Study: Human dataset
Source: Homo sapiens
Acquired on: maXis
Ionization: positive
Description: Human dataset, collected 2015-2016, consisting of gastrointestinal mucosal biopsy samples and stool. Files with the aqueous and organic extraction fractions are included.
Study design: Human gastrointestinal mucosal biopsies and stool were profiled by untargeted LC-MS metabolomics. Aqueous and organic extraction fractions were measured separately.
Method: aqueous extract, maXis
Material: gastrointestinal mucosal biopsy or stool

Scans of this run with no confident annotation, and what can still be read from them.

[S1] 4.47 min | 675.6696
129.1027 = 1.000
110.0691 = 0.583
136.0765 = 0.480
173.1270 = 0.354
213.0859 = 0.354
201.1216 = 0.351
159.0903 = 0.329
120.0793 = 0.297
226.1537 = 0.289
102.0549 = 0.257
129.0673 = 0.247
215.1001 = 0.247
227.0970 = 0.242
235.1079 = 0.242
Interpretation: Small ions: 102.0549 C4H8NO2+.

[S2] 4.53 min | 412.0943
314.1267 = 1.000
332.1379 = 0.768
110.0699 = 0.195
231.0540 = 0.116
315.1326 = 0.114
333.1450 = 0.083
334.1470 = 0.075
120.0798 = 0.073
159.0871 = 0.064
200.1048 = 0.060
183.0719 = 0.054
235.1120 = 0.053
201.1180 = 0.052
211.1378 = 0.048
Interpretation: Tentative composition C17H19FN3O6S+. This scan alone may not settle the call.
Structure candidates for C17H18FN3O6S [M+H]+, most likely first: sulfociprofloxacin, O=C(O)c1cn(C2CC2)c2cc(N3CCN(S(=O)(=O)O)CC3)c(F)cc2c1=O: 41% | other: 59%
Annotated peaks: 314.1267: C17H17FN3O2+ (loss of H2O4S) | 332.1379: C17H19FN3O3+ (loss of SO3)

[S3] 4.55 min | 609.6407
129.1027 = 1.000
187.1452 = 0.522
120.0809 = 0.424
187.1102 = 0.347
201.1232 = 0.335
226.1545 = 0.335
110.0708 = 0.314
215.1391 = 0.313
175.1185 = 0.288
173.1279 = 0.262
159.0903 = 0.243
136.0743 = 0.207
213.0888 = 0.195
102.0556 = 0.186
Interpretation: Small ions: 102.0556 C4H8NO2+.

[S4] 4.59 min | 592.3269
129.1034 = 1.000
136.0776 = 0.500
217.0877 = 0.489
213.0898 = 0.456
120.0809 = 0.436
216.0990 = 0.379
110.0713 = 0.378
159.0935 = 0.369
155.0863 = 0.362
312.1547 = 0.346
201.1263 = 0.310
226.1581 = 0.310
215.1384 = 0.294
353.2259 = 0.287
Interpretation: Unassigned.

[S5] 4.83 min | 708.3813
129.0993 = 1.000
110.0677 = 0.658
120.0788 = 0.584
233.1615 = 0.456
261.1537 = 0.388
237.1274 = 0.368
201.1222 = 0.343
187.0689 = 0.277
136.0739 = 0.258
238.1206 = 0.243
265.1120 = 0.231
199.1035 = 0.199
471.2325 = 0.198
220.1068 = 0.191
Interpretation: Unassigned.

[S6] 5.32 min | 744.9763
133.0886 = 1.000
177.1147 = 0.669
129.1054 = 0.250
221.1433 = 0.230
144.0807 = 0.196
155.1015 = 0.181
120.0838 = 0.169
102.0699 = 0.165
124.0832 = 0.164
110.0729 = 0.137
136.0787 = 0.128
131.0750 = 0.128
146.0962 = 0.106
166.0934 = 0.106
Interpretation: Small ions: 146.0962 C10H12N+.

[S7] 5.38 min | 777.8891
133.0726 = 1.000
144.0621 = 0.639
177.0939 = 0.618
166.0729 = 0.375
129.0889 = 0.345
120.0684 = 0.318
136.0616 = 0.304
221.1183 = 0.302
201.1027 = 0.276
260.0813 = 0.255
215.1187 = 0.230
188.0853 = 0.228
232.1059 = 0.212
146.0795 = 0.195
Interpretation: Small ions: 146.0795 C6H12NO3+.

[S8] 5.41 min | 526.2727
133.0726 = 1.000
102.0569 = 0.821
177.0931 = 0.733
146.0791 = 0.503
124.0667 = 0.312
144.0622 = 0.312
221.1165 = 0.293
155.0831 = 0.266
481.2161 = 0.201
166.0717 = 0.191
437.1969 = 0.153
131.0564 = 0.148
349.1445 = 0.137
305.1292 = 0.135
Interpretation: Losses from the precursor: C2H7N to 481.2161. Small ions: 146.0791 C6H12NO3+.

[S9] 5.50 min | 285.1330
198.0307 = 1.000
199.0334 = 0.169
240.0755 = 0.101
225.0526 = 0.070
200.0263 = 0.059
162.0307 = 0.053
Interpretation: Formula candidates: C15H17N4O2+ (score 0.45, explains 66%). Losses from the precursor: C2H7N to 240.0755.

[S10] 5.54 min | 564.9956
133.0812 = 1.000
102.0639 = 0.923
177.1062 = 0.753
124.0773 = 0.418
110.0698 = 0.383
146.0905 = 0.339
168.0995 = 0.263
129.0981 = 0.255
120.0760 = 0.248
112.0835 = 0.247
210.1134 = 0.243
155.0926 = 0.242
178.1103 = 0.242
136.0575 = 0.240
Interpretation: Small ions: 102.0639 C3H8N3O+.

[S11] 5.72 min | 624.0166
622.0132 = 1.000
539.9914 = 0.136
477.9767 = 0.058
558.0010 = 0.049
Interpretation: Reads as inorganic or metal-containing ion.

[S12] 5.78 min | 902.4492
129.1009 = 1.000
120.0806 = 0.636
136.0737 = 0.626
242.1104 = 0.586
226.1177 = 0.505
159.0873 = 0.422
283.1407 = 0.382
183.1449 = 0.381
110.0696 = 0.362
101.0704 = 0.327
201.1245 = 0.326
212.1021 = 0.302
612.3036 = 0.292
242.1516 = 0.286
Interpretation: Small ions: 101.0704 C4H9N2O+.

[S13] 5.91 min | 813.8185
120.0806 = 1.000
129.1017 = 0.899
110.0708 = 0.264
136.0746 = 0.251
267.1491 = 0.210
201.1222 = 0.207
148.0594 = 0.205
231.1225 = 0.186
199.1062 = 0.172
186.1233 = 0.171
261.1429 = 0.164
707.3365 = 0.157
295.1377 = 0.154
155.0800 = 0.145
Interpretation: Unassigned.

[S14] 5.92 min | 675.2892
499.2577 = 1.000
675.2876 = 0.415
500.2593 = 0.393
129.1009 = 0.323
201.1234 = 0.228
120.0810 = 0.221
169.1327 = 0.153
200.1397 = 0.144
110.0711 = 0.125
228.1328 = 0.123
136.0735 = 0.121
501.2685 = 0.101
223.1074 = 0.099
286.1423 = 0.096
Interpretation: Losses from the precursor: C6H8O6 to 499.2577.

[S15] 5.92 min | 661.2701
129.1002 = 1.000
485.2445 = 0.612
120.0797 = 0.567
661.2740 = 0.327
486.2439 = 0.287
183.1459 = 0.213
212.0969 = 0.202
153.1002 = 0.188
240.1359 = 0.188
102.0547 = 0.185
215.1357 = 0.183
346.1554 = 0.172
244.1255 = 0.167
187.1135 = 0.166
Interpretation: Small ions: 102.0547 C4H8NO2+.
